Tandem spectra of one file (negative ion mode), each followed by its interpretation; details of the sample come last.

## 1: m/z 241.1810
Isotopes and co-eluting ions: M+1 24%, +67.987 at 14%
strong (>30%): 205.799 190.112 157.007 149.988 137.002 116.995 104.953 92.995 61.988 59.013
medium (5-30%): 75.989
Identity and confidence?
Ion formula C14H25O3-; adduct and structure open. A better scan would help confirm this. Some main peaks are unassigned, so the spectrum may be mixed. tR 10.2 min. CE 35.

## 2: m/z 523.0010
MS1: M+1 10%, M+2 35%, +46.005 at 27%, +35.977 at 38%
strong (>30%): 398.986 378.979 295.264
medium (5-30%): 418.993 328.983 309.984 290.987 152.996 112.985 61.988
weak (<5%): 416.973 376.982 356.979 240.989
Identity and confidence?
Reads as inorganic or metal-containing ion. Estimated probability 0.80. tR 9.8 min. CE 35.

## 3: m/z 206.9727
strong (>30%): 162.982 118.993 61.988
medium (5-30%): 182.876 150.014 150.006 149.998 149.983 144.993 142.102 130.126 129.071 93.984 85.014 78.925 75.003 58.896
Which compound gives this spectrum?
Reads as inorganic or metal-containing ion. A better scan would help confirm this. Estimated probability 0.78. tR 7.7 min. CE 35.

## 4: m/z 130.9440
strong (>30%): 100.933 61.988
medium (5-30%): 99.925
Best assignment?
Reads as inorganic or metal-containing ion. Estimated probability 0.80. tR 8.9 min. CE 35.

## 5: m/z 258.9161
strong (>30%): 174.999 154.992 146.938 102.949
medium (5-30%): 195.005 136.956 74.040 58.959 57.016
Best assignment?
Reads as inorganic or metal-containing ion. Estimated probability 0.80. The spectrum may be mixed. tR 7.8 min. CE 35.

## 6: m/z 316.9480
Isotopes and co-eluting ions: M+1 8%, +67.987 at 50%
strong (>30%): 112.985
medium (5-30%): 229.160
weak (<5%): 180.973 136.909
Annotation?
Reads as inorganic or metal-containing ion. Estimated probability 0.80. tR 10.1 min. CE 35.

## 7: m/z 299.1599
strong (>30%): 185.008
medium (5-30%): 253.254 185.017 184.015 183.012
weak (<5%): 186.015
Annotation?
Best ion formula, uncertain: C16H25O3S-. The selected precursor is its M+2 isotope peak. The spectrum may be mixed. tR 10.4 min. CE 35.

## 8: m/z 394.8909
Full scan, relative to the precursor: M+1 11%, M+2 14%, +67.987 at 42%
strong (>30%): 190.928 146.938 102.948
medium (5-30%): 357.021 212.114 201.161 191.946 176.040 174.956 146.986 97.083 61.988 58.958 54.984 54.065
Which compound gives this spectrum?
Reads as inorganic or metal-containing ion. Estimated probability 0.80. tR 7.9 min. CE 35.

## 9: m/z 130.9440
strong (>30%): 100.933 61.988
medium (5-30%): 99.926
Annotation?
Reads as inorganic or metal-containing ion. Estimated probability 0.80. tR 10.1 min. CE 35.

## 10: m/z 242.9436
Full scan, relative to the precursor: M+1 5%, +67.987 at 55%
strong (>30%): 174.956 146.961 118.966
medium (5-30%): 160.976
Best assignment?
Reads as inorganic or metal-containing ion. Estimated probability 0.80. tR 10.0 min. CE 35.

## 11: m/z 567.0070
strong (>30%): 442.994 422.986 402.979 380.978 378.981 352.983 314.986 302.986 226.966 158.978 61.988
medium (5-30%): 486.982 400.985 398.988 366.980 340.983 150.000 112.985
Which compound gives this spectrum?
Reads as inorganic or metal-containing ion. Estimated probability 0.65. The spectrum may be mixed. tR 9.8 min. CE 35.

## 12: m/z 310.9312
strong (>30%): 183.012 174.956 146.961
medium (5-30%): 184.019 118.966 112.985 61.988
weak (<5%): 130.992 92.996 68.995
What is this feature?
Reads as inorganic or metal-containing ion. Estimated probability 0.80. The spectrum may be mixed. tR 9.1 min. CE 35.

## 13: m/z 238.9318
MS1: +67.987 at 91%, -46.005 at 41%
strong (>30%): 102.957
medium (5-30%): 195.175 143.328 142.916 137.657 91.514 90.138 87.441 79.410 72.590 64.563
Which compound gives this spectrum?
Probably not a sample metabolite as such: salt cluster ion, C3H3O6ClNa3-. A better scan would help confirm this. Estimated probability 0.93. tR 10.0 min. CE 35.

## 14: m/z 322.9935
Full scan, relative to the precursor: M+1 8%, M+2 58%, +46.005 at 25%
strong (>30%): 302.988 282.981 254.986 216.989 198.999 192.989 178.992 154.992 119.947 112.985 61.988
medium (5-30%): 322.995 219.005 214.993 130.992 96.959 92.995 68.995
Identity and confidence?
Mass differences fit HF to 302.988. tR 9.3 min. CE 35.

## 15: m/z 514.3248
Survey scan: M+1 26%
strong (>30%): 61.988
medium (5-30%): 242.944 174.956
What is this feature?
Formula candidates: C23H48NO11- (40% of fragment height). tR 7.8 min. CE 35.

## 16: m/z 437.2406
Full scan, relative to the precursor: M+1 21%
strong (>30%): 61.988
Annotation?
Formula candidates: C21H33N4O6- (69% of fragment height). tR 9.5 min. CE 35.

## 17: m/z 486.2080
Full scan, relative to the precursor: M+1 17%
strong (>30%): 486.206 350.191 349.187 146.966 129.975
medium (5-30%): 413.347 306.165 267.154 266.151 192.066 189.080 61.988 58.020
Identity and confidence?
Ion formula C24H29N4O7-; adduct and structure open. The selected precursor is its M+1 isotope peak. tR 8.1 min. CE 35.

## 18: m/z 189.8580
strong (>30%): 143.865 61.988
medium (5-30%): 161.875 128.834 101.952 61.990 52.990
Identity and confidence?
Reads as inorganic or metal-containing ion. A better scan would help confirm this. Estimated probability 0.78. tR 7.6 min. CE 35.

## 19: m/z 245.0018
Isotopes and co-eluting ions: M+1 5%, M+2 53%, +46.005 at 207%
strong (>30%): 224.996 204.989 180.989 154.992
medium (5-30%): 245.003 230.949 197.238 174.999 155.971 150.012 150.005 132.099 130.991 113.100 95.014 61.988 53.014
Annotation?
Mass differences fit HF to 224.996. tR 9.0 min. CE 35.

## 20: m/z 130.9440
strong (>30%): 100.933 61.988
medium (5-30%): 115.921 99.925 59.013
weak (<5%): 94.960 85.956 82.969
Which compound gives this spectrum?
Reads as inorganic or metal-containing ion. Estimated probability 0.80. The spectrum may be mixed. tR 8.0 min. CE 35.

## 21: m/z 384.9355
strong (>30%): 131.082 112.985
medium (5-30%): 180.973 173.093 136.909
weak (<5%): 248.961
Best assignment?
Probably not a sample metabolite as such: salt cluster ion, C6O6F9Na2-. Estimated probability 0.94. The spectrum may be mixed. tR 9.9 min. CE 35.

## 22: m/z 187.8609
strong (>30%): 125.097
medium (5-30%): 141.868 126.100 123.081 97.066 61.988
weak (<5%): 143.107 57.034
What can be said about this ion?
Reads as inorganic or metal-containing ion. A better scan would help confirm this. Estimated probability 0.78. tR 8.3 min. CE 35.

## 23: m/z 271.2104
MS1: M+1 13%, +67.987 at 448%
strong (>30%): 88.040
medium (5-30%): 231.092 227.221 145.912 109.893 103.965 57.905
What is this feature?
Likely formula C15H29NO3 ([M-H]-, ion C15H28NO3-). The selected precursor is its M+1 isotope peak. Estimated probability 0.73. tR 10.4 min. CE 35.

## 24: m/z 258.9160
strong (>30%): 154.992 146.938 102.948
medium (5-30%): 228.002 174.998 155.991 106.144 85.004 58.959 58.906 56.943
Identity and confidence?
Reads as inorganic or metal-containing ion. Estimated probability 0.80. The spectrum may be mixed. tR 8.3 min. CE 35.

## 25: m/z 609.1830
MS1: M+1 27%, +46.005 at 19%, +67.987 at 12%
strong (>30%): 301.072 [C16H13O6-]
medium (5-30%): 609.184 [C28H33O15- precursor] 548.452 317.286 286.049 68.006 61.988
weak (<5%): 597.941 164.011 116.913
What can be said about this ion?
[M-H]- of C28H34O15; probably Hesperidin, COc1ccc(C2CC(=O)c3c(O)cc(OC4OC(COC5OC(C)C(O)C(O)C5O)C(O)C(O)C4O)cc3O2)cc1O or a near isomer. Estimated probability 0.89. tR 8.0 min. CE 35.
Ranked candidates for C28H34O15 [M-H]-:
- 0.16 Hesperidin, COc1ccc(C2CC(=O)c3c(O)cc(OC4OC(COC5OC(C)C(O)C(O)C5O)C(O)C(O)C4O)cc3O2)cc1O
- 0.09 Neohesperidin, COc1ccc(C2CC(=O)c3c(O)cc(OC4OC(CO)C(O)C(O)C4OC4OC(C)C(O)C(O)C4O)cc3O2)cc1O
- 0.03 Clematin, COc1cc(C2CC(=O)c3c(O)cc(OC4OC(COC5OC(C)C(O)C(O)C5O)C(O)C(O)C4O)cc3O2)ccc1O
- 0.72 none of these

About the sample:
Sample origin: Vibrio cholerae
Instrument: Thermo Fusion Orbitrap
Material: bacterial cells
Strain: N16961 background
Genotype: wild type
Method: rp neg
This injection: sample source: Bacterial origin
Title: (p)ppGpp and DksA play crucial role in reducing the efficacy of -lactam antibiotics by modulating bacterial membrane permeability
